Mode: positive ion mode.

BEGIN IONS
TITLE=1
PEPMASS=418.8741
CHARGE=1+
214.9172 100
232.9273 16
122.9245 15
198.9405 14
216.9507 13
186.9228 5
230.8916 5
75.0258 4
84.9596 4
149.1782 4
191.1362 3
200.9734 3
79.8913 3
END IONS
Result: Reads as inorganic or metal-containing ion. Elutes at 64 s.

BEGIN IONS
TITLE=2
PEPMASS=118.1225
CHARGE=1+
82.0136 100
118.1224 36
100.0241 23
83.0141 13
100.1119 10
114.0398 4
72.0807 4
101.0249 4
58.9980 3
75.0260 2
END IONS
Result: Composition C6H16NO+; not identified further. Some main peaks are unassigned, so the spectrum may be mixed. Elutes at 64 s.

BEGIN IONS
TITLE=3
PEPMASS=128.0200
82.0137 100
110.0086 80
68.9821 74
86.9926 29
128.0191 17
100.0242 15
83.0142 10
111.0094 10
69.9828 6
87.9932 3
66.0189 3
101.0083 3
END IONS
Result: Reads as magnesium adduct ion (MgC3H6NO3+). Elutes at 65 s.

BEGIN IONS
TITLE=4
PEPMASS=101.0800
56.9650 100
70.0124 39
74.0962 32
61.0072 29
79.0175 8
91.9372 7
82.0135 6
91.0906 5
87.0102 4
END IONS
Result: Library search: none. No confident formula. Elutes at 66 s.

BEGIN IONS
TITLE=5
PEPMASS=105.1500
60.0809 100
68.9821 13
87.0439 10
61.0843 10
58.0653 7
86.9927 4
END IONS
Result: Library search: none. No confident formula. Elutes at 66 s.

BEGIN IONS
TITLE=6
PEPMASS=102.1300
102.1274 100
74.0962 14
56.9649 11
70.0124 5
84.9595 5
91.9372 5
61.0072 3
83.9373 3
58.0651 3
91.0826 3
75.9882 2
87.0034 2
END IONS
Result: Ion C6H16N+, likely [M+H]+ of C6H15N; structure open. Elutes at 68 s.

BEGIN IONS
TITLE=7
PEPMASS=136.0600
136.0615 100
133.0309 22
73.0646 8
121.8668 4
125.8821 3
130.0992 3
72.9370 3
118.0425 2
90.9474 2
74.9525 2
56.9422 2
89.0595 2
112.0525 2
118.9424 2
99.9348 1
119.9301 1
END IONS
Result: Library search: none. No confident formula. Small ions: 89.0595 C4H9O2+, 73.0646 C4H9O+. Elutes at 69 s.

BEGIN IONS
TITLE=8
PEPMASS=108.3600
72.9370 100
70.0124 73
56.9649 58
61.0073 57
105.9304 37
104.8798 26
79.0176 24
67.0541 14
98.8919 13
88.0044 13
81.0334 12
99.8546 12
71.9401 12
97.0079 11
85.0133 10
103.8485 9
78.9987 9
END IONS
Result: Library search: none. No confident formula. Elutes at 69 s.

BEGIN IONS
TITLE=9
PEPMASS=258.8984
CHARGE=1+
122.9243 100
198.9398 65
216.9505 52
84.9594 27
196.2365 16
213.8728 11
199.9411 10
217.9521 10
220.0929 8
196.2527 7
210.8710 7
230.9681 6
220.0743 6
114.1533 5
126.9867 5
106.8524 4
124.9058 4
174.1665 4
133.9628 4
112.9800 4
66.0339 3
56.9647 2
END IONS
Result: Reads as inorganic or metal-containing ion. Elutes at 67 s.

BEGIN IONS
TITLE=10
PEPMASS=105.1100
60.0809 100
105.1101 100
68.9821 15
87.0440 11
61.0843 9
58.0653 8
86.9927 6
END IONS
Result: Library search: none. No confident formula. Elutes at 67 s.

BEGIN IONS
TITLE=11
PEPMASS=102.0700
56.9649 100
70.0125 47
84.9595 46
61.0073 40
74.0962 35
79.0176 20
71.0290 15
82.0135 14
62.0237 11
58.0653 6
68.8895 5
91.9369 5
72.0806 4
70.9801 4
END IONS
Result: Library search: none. No confident formula. Neutral losses: CH5N to 71.0290. Elutes at 66 s.

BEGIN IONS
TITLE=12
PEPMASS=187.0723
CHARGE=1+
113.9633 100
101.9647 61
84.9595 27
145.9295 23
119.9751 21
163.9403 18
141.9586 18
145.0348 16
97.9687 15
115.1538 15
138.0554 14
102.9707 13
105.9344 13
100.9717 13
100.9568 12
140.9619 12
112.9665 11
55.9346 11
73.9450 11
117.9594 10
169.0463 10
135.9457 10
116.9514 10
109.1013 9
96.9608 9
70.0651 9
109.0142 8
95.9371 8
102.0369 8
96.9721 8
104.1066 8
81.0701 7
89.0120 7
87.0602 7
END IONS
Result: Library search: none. No confident formula. Small ions: 138.0554 C7H8NO2+, 81.0701 C6H9+, 70.0651 C4H8N+. Elutes at 68 s.

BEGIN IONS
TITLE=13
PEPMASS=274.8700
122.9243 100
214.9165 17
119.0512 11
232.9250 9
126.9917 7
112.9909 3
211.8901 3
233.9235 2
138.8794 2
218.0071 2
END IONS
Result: Reads as inorganic or metal-containing ion. Elutes at 67 s.

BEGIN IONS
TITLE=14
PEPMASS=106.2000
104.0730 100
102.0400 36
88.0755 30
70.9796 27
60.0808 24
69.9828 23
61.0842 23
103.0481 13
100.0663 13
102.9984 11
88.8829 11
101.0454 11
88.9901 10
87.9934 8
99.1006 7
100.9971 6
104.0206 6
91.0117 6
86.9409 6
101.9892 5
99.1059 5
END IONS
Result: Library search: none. No confident formula. Elutes at 68 s.

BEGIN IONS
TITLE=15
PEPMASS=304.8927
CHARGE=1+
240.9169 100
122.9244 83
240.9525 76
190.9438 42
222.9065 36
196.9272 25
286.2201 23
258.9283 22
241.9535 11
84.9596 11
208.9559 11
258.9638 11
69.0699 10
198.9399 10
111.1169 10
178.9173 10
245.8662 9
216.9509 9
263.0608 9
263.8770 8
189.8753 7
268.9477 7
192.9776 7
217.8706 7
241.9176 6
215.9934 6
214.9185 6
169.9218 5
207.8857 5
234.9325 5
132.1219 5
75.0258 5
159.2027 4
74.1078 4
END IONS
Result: Reads as inorganic or metal-containing ion. A better scan would help confirm this. Elutes at 64 s.

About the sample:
The study covers: Bacteria, Fungi
Acquired on: Q Exactive Plus
Sample metadata: extract: 50% methanol soak; method: reverse phase LC-MS/MS, Q Exactive Plus; material: wood shavings extract
Title: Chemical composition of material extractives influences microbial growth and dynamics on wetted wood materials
